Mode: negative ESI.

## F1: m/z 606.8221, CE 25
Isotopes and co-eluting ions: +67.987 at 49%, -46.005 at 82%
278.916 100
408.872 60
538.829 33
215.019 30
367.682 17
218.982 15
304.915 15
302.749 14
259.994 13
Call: Reads as inorganic or metal-containing ion. Estimated probability 0.80. It comes off at 23.0 min.

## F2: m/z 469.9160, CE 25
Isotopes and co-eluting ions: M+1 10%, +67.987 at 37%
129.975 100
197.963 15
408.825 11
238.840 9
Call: Reads as inorganic or metal-containing ion. Estimated probability 0.65. It comes off at 20.4 min.

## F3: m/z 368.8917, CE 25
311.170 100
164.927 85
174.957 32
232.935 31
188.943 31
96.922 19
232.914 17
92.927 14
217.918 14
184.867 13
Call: Reads as inorganic or metal-containing ion. Estimated probability 0.80. The spectrum may be mixed. It comes off at 20.4 min.

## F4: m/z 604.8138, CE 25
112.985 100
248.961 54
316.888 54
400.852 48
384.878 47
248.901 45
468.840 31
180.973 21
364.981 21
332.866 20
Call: Reads as inorganic or metal-containing ion. Estimated probability 0.80. The spectrum may be mixed. It comes off at 21.7 min.

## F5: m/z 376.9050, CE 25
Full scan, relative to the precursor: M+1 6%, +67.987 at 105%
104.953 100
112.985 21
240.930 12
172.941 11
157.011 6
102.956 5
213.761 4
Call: Reads as inorganic or metal-containing ion. Estimated probability 0.80. It comes off at 21.2 min.

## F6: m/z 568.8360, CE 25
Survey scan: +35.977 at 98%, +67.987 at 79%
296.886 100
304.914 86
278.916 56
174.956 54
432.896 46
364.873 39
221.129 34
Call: Reads as inorganic or metal-containing ion. Estimated probability 0.80. It comes off at 23.7 min.

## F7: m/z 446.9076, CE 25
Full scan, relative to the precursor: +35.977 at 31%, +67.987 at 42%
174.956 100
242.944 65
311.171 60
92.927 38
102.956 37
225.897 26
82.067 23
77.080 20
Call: Reads as inorganic or metal-containing ion. Estimated probability 0.80. It comes off at 20.8 min.

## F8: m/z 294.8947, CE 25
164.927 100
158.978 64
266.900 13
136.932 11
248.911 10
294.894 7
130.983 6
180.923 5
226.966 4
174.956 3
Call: Reads as inorganic or metal-containing ion. Estimated probability 0.80. The spectrum may be mixed. It comes off at 22.5 min.

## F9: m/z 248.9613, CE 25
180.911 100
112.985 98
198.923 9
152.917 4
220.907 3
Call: Reads as inorganic or metal-containing ion. Estimated probability 0.80. The spectrum may be mixed. It comes off at 22.4 min.

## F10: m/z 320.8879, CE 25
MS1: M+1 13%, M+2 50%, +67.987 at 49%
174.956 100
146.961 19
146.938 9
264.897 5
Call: Reads as inorganic or metal-containing ion. Estimated probability 0.80. It comes off at 22.4 min.

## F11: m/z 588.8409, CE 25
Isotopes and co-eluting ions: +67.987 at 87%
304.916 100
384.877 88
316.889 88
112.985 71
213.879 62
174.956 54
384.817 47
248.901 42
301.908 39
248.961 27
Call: Reads as inorganic or metal-containing ion. Estimated probability 0.80. It comes off at 22.4 min.

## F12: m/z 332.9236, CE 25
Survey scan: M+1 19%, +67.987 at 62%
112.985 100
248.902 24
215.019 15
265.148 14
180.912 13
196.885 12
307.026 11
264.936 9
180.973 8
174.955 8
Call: Reads as inorganic or metal-containing ion. Estimated probability 0.80. It comes off at 21.9 min.

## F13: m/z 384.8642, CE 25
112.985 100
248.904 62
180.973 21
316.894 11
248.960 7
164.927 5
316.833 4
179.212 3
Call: Reads as inorganic or metal-containing ion. Estimated probability 0.80. The spectrum may be mixed. It comes off at 23.5 min.

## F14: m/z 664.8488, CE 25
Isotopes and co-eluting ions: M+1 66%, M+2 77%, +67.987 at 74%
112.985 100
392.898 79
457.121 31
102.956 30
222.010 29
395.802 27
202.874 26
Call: Reads as inorganic or metal-containing ion. Estimated probability 0.65. It comes off at 21.9 min.

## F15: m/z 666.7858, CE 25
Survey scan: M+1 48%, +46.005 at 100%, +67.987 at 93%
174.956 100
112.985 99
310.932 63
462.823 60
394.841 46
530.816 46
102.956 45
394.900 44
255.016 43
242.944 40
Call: Reads as inorganic or metal-containing ion. Estimated probability 0.80. It comes off at 22.3 min.

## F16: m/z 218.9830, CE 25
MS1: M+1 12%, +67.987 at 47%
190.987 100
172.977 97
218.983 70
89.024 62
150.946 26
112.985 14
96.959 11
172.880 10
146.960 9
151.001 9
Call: Reads as inorganic or metal-containing ion. Estimated probability 0.80. It comes off at 21.7 min.

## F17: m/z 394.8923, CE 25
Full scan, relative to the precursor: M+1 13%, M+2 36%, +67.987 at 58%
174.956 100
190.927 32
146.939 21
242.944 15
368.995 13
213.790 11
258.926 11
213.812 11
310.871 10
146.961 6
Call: Reads as inorganic or metal-containing ion. Estimated probability 0.80. It comes off at 22.0 min.

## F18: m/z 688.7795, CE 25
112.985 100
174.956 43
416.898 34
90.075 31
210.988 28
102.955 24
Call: Reads as inorganic or metal-containing ion. Estimated probability 0.65. It comes off at 23.4 min.

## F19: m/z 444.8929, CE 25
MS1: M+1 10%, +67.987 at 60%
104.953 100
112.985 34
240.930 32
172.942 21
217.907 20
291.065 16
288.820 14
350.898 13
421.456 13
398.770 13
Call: Reads as inorganic or metal-containing ion. Estimated probability 0.80. It comes off at 20.6 min.

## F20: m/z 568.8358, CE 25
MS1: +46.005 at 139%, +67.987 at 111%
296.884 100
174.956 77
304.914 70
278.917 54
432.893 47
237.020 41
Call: Reads as inorganic or metal-containing ion. Estimated probability 0.80. It comes off at 23.1 min.

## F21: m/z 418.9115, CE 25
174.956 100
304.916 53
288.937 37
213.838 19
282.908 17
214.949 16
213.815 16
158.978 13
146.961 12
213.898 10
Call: Reads as inorganic or metal-containing ion. Estimated probability 0.80. The spectrum may be mixed. It comes off at 22.9 min.

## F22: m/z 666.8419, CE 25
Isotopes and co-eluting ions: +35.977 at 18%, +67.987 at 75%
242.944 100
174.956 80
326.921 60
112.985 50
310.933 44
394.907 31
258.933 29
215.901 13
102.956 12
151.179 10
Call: Reads as inorganic or metal-containing ion. Estimated probability 0.80. It comes off at 21.5 min.

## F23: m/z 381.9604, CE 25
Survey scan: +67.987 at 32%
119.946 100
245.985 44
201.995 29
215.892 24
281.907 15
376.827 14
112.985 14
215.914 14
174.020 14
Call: Reads as inorganic or metal-containing ion. Estimated probability 0.65. It comes off at 20.8 min.

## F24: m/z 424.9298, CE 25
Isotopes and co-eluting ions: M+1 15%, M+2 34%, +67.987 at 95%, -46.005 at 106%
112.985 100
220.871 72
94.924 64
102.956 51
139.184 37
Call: Reads as inorganic or metal-containing ion. Estimated probability 0.65. It comes off at 21.2 min.

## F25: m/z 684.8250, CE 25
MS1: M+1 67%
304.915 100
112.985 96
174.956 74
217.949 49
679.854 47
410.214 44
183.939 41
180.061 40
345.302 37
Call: Reads as inorganic or metal-containing ion. Estimated probability 0.65. It comes off at 23.6 min.

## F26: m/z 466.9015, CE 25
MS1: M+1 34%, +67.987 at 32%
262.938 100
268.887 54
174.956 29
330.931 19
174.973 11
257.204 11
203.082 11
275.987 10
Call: Reads as inorganic or metal-containing ion. Estimated probability 0.80. It comes off at 22.8 min.

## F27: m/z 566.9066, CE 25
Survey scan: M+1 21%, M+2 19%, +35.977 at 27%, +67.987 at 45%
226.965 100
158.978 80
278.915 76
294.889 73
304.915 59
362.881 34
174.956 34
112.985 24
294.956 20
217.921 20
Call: Reads as inorganic or metal-containing ion. Estimated probability 0.80. It comes off at 21.6 min.

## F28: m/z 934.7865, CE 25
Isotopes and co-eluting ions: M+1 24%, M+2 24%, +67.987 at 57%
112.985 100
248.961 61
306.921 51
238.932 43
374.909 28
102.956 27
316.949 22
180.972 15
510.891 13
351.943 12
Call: Reads as salt cluster ion (C13H13O26ClNa12K-). Estimated probability 0.77. It comes off at 21.3 min.

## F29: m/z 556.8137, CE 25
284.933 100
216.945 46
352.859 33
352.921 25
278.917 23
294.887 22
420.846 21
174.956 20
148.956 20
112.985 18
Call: Reads as inorganic or metal-containing ion. Estimated probability 0.80. The spectrum may be mixed. It comes off at 22.5 min.

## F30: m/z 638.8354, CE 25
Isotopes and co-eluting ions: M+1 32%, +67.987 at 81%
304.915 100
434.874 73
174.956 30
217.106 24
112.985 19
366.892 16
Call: Reads as inorganic or metal-containing ion. Estimated probability 0.80. It comes off at 21.7 min.

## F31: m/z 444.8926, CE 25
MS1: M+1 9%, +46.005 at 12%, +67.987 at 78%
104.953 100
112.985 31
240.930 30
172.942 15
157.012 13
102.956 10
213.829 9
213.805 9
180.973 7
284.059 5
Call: Reads as inorganic or metal-containing ion. Estimated probability 0.80. It comes off at 21.2 min.

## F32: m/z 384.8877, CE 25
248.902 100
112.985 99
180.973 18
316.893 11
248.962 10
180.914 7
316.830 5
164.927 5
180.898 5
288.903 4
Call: Reads as inorganic or metal-containing ion. Estimated probability 0.80. The spectrum may be mixed. It comes off at 22.9 min.

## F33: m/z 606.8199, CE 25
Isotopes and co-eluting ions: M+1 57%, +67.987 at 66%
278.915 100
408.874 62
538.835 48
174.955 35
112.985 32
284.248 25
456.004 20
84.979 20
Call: Reads as inorganic or metal-containing ion. Estimated probability 0.80. It comes off at 22.2 min.

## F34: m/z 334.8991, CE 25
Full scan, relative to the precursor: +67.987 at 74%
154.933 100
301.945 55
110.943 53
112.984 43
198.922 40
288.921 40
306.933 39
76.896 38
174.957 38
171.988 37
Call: Reads as inorganic or metal-containing ion. Estimated probability 0.65. It comes off at 23.4 min.

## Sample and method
Species: Homo sapiens
Acquired on: ABI Sciex 6600 TripleTOF
Study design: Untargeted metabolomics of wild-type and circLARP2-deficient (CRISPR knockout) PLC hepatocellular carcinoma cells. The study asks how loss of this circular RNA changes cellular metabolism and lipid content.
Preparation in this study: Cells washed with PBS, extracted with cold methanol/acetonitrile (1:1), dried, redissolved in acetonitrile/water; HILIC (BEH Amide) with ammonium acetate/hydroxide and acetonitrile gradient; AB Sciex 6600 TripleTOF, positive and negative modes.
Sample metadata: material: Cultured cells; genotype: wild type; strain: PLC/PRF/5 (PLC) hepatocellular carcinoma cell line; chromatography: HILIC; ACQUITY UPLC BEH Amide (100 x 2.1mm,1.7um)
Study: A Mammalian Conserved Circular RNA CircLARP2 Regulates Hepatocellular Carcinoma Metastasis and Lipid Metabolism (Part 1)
